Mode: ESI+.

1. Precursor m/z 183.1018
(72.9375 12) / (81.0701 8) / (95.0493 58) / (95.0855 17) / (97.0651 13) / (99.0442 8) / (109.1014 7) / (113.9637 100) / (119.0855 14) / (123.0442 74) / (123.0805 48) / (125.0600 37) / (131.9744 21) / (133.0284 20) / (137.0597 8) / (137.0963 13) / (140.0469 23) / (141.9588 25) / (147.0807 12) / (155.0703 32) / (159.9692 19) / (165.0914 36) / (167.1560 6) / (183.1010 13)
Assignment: C10H15O3+; most likely C10H14O3 as [M+H]+. No structure assigned. Retention time: 0.0 min.
Assigned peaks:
- 183.1010 C10H15O3+ (precursor)
- 165.0914 C10H13O2+ loss of H2O
- 155.0703 C8H11O3+ loss of C2H4
- 147.0807 C10H11O+ loss of 2 H2O
- 140.0469 C7H8O3+•
- 137.0963 C9H13O+ loss of CH2O2
- 137.0597 C8H9O2+ loss of C2H6O
- 125.0600 C7H9O2+ loss of C3H6O
- 123.0805 C8H11O+ loss of C2H4O2
- 123.0442 C7H7O2+ loss of C3H8O
- 119.0855 C9H11+ loss of CH2O2 + H2O
- 109.1014 C8H13+ loss of C2H2O3
- 99.0442 C5H7O2+ loss of C5H8O
- 97.0651 C6H9O+ loss of C4H6O2
- 95.0855 C7H11+ loss of C3H4O3
- 95.0493 C6H7O+ loss of C4H8O2
- 81.0701 C6H9+

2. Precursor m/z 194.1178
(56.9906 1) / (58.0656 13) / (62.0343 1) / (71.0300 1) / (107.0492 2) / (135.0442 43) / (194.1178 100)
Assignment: [M]+ of C11H16NO2; best candidate, uncertain: (4-carboxyphenyl)methyl-trimethylazanium, C[N+](C)(C)Cc1ccc(C(=O)O)cc1. Retention time: 0.2 min.
Chance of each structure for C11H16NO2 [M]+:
- (4-carboxyphenyl)methyl-trimethylazanium, C[N+](C)(C)Cc1ccc(C(=O)O)cc1, p=0.58
- (3-carboxyphenyl)methyl-trimethylazanium, C[N+](C)(C)Cc1cccc(C(=O)O)c1, p=0.06
- not listed, p=0.36
Assigned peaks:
- 194.1178 C11H16NO2+ (precursor)
- 135.0442 C8H7O2+ loss of C3H9N
- 107.0492 C7H7O+ loss of C4H9NO
- 58.0656 C3H8N+

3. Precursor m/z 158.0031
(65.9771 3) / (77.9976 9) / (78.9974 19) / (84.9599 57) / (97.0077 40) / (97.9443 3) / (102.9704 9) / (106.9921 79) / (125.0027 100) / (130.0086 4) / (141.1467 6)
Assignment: Probably not a sample metabolite as such: calcium adduct ion, CaC6H4N3+. Retention time: 0.3 min.

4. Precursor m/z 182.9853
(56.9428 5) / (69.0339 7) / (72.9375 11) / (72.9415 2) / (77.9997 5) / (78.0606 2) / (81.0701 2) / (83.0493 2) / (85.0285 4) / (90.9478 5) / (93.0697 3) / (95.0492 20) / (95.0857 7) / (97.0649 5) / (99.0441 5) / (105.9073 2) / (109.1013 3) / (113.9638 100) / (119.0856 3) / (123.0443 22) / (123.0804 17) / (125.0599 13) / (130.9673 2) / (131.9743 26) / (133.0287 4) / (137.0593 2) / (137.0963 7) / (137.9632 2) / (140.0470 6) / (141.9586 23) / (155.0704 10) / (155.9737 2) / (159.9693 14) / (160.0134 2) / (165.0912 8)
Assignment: Probably not a sample metabolite as such: iron adduct ion, FeC5H7N2O2+. Retention time: 0.3 min.

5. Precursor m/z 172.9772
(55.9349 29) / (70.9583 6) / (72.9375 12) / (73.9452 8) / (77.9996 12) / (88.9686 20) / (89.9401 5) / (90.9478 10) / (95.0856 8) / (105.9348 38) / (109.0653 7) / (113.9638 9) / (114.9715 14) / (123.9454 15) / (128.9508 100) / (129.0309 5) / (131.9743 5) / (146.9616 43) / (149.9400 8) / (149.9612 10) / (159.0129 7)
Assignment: Reads as inorganic or metal-containing ion. Retention time: 0.3 min.

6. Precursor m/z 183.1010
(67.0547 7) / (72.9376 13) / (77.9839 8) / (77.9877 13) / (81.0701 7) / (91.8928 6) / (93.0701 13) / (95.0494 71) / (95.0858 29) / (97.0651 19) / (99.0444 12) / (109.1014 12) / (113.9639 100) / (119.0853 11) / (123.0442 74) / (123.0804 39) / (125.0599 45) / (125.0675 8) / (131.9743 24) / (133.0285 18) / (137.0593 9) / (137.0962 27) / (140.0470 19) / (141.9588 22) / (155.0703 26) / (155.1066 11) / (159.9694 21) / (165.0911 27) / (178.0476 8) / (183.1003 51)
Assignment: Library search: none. No confident formula. Neutral losses: H2O to 165.0911, C2H4 to 155.0703, CH2O2 to 137.0962, C2H4O2 to 123.0804. By mass alone: 155.1066 C9H15O2+, 155.0703 C8H11O3+, 137.0962 C9H13O+, 125.0599 C7H9O2+, 123.0804 C8H11O+, 123.0442 C7H7O2+, 119.0853 C9H11+, 109.1014 C8H13+, 99.0444 C5H7O2+, 97.0651 C6H9O+, 95.0858 C7H11+, 95.0494 C6H7O+, 93.0701 C7H9+, 81.0701 C6H9+, 67.0547 C5H7+. Retention time: 0.8 min.

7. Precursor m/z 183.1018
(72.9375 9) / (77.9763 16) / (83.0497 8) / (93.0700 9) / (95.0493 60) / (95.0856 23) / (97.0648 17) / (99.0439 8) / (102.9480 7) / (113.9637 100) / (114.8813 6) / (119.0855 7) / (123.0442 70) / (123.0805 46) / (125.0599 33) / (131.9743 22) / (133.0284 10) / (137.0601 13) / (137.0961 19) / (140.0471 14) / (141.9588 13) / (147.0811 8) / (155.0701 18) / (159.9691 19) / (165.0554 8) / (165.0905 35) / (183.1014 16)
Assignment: C10H15O3+; most likely C10H14O3 as [M+H]+. No structure assigned. Retention time: 1.3 min.
Assigned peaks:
- 183.1014 C10H15O3+ (precursor)
- 165.0905 C10H13O2+ loss of H2O
- 155.0701 C8H11O3+ loss of C2H4
- 147.0811 C10H11O+ loss of 2 H2O
- 140.0471 C7H8O3+•
- 137.0961 C9H13O+ loss of CH2O2
- 137.0601 C8H9O2+ loss of C2H6O
- 125.0599 C7H9O2+ loss of C3H6O
- 123.0805 C8H11O+ loss of C2H4O2
- 123.0442 C7H7O2+ loss of C3H8O
- 119.0855 C9H11+ loss of CH2O2 + H2O
- 99.0439 C5H7O2+ loss of C5H8O
- 97.0648 C6H9O+ loss of C4H6O2
- 95.0856 C7H11+ loss of C3H4O3
- 95.0493 C6H7O+ loss of C4H8O2
- 93.0700 C7H9+ loss of C3H6O3
- 83.0497 C5H7O+

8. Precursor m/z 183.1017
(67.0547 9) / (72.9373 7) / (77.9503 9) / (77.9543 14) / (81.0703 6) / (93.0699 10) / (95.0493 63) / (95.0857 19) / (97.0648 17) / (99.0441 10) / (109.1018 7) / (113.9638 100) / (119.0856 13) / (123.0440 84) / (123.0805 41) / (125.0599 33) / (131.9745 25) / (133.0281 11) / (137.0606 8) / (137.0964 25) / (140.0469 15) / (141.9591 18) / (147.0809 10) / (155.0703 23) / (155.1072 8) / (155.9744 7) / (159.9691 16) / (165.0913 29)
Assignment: C10H15O3+; most likely C10H14O3 as [M+H]+. No structure assigned. Retention time: 1.8 min.
Assigned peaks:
- 165.0913 C10H13O2+ loss of H2O
- 155.1072 C9H15O2+ loss of CO
- 155.0703 C8H11O3+ loss of C2H4
- 147.0809 C10H11O+ loss of 2 H2O
- 140.0469 C7H8O3+•
- 137.0964 C9H13O+ loss of CH2O2
- 137.0606 C8H9O2+ loss of C2H6O
- 125.0599 C7H9O2+ loss of C3H6O
- 123.0805 C8H11O+ loss of C2H4O2
- 123.0440 C7H7O2+ loss of C3H8O
- 119.0856 C9H11+ loss of CH2O2 + H2O
- 109.1018 C8H13+ loss of C2H2O3
- 99.0441 C5H7O2+ loss of C5H8O
- 97.0648 C6H9O+ loss of C4H6O2
- 95.0857 C7H11+ loss of C3H4O3
- 95.0493 C6H7O+ loss of C4H8O2
- 93.0699 C7H9+ loss of C3H6O3
- 81.0703 C6H9+
- 67.0547 C5H7+

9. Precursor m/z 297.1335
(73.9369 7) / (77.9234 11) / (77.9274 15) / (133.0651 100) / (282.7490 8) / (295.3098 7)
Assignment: Ion formula probably C15H21O6+. Retention time: 2.8 min.
Assigned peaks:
- 133.0651 C9H9O+

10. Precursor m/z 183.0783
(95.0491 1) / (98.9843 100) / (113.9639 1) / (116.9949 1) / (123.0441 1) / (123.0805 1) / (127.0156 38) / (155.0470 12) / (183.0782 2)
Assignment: Likely Triethyl phosphate, CCOP(=O)(OCC)OCC or a close isomer (C6H15O4P, [M+H]+). Class: Organic phosphoric acids and derivatives. Retention time: 2.9 min.
Chance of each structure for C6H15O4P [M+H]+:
- Triethyl phosphate, CCOP(=O)(OCC)OCC, p=0.49
- not listed, p=0.51
Assigned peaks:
- 183.0782 C6H16O4P+ (precursor)
- 155.0470 C4H12O4P+ loss of C2H4
- 127.0156 C2H8O4P+ loss of C4H8
- 98.9843 H4O4P+ loss of C6H12

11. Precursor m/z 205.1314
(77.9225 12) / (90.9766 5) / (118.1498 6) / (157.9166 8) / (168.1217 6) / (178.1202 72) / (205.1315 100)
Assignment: Ion formula probably C10H18N2NaO+. A better scan would help confirm this. Retention time: 3.1 min.
Assigned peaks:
- 205.1315 C10H18N2NaO+ (precursor)
- 178.1202 C9H17NNaO+ loss of HCN

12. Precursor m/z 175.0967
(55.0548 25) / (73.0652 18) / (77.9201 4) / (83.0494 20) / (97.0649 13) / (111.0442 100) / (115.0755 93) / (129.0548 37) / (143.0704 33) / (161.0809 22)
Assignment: Likely Dimethyl adipate, COC(=O)CCCCC(=O)OC (C8H14O4, [M+H]+). Class: Fatty Acyls. Retention time: 3.1 min.
Chance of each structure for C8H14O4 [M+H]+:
- Dimethyl adipate, COC(=O)CCCCC(=O)OC, p=0.76
- not listed, p=0.24
Assigned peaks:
- 161.0809 C7H13O4+ loss of CH2
- 143.0704 C7H11O3+ loss of CH4O
- 129.0548 C6H9O3+ loss of C2H6O
- 115.0755 C6H11O2+ (*CCCCC(=O)OC)
- 111.0442 C6H7O2+ loss of C2H8O2
- 97.0649 C6H9O+ loss of C2H6O3
- 83.0494 C5H7O+ loss of C3H8O3
- 73.0652 C4H9O+
- 55.0548 C4H7+

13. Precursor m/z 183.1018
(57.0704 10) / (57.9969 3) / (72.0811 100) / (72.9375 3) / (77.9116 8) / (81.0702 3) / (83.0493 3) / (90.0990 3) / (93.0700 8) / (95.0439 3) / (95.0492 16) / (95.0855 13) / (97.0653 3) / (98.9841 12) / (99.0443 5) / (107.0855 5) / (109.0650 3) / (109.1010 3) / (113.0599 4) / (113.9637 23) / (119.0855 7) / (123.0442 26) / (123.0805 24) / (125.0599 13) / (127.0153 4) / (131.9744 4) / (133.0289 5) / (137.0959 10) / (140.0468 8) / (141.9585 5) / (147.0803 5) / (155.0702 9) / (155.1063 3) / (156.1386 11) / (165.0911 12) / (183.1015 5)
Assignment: The ion is C10H15O3+. Some main peaks are unassigned, so the spectrum may be mixed. Retention time: 3.2 min.

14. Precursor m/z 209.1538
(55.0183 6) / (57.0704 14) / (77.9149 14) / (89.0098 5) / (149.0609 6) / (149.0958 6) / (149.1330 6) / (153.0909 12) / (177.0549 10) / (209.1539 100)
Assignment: Ion formula probably C13H21O2+. Retention time: 3.7 min.
Assigned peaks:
- 209.1539 C13H21O2+ (precursor)
- 153.0909 C9H13O2+ loss of C4H8
- 149.1330 C11H17+ loss of C2H4O2
- 149.0958 C10H13O+ loss of C3H8O
- 57.0704 C4H9+
- 55.0183 C3H3O+

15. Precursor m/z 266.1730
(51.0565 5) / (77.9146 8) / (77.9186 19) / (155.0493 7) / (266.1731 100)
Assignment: The ion is C13H25NNaO3+. This ion alone may not settle the call. Retention time: 3.8 min.

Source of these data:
Mass spectrometer: Q Exactive
Run details: run type: blank
Project: Pharm vs Control Skin study
